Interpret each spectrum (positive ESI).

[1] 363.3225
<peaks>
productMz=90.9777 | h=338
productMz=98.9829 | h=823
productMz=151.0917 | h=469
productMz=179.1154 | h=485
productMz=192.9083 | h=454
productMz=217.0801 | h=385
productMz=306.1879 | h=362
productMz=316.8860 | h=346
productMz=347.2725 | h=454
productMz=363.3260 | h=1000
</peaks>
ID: Tentative composition C22H44NaO2+. Another ion of the same compound would help confirm this. Much of the strong signal is not assigned to this ion. RT = 468 s

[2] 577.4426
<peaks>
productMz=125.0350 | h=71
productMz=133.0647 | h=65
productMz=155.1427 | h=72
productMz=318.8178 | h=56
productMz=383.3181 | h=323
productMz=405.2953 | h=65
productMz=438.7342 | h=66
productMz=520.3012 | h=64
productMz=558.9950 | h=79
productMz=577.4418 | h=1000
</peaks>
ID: Tentative composition C33H62NaO6+. Another ion of the same compound would help confirm this. RT = 473 s

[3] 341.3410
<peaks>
productMz=81.0745 | h=200
productMz=85.1029 | h=242
productMz=127.1479 | h=152 | assignment=C9H19+
productMz=145.1215 | h=1000 | assignment=C8H17O2+
productMz=146.1241 | h=173
productMz=163.1306 | h=223
productMz=173.1534 | h=890 | assignment=C10H21O2+
productMz=173.1973 | h=156
productMz=174.1570 | h=194
productMz=174.1798 | h=160
</peaks>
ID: Likely formula C22H44O2 ([M+H]+, ion C22H45O2+). Class: Fatty Acyls. Estimated probability 0.72. RT = 475 s

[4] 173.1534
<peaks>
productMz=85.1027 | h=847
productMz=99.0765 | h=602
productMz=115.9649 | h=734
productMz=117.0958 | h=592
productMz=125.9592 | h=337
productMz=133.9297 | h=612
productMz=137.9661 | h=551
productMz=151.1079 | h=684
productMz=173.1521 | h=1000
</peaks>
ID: Likely formula C10H20O2 ([M+H]+, ion C10H21O2+). Much of the strong signal is not assigned to this ion. RT = 479 s

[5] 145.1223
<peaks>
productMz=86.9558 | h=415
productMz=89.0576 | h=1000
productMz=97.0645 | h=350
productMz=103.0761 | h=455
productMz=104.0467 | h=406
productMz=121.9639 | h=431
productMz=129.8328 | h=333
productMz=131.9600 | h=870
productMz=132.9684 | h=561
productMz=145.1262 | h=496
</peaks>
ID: Likely formula C8H16O2 ([M+H]+, ion C8H17O2+). Much of the strong signal is not assigned to this ion. RT = 487 s

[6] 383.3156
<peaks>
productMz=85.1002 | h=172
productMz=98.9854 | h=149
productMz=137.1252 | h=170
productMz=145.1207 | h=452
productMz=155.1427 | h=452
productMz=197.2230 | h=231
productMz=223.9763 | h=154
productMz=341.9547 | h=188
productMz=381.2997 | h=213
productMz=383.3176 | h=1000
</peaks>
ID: Tentative composition C23H43O4+. Much of the strong signal is not assigned to this ion. RT = 487 s

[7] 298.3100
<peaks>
productMz=80.9476 | h=104
productMz=96.0915 | h=127
productMz=135.1019 | h=106
productMz=204.8757 | h=91
productMz=215.8868 | h=96
productMz=238.2516 | h=161 | assignment=C16H32N+
productMz=256.2647 | h=1000 | assignment=C16H34NO+
productMz=257.2652 | h=399
productMz=258.2736 | h=168
productMz=298.3097 | h=591 | assignment=C19H40NO+ precursor
</peaks>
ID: Likely formula C19H39NO ([M+H]+, ion C19H40NO+). Estimated probability 0.82. RT = 495 s

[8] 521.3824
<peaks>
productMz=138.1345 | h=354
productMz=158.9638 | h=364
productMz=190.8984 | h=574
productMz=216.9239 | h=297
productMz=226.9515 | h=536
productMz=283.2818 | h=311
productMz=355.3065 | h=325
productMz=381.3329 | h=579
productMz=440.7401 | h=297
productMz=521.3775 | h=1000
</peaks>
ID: Tentative composition C29H54NaO6+. Another ion of the same compound would help confirm this. Much of the strong signal is not assigned to this ion. RT = 589 s

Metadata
Organism listed for the study: Homo sapiens
Instrument: maXis
This injection: material: personal beauty product; method: UPLC-Q-TOF maXis positive mode
Data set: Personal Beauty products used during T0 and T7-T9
